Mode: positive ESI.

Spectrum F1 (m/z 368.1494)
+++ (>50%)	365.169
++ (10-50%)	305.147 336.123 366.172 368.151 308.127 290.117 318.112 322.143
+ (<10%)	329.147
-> Tentative composition C21H22NO5+. Elutes at 147 s.

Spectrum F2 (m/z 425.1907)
+++ (>50%)	264.120 341.148 [C16H23NO7+•]
++ (10-50%)	389.169 265.123 246.109 263.136 342.151 198.086 390.173
+ (<10%)	228.098
-> Tentative composition C20H29N2O8+. Elutes at 166 s.
Structure candidates for C20H28N2O8 [M+H]+, most likely first: O=C(CNC(Cc1ccccc1)C(=O)N1CCCC1C(=O)O)C(O)C(O)C(O)CO (in silico) 0.17; not listed 0.83

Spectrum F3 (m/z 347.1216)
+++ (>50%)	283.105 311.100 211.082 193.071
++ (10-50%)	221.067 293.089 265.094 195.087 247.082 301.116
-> C17H19N2O6+; most likely C17H18N2O6 as [M+H]+. No structure assigned. Elutes at 156 s.

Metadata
Species: Aspergillus fumigatus
MS platform: impact II
Study design: Aspergillus fumigatus CBS144.89 was grown in three different media (AF6, YPD and EG:JM). The design compares metabolite profiles across media.
Sample: strain: CBS144.89; medium: YPD
Project: Aspergillus fumigatus CBS144.89 in different media
Tags: Aspergillus fumigatus, Aspergillus, Aspergillus nidulans FGSC A4
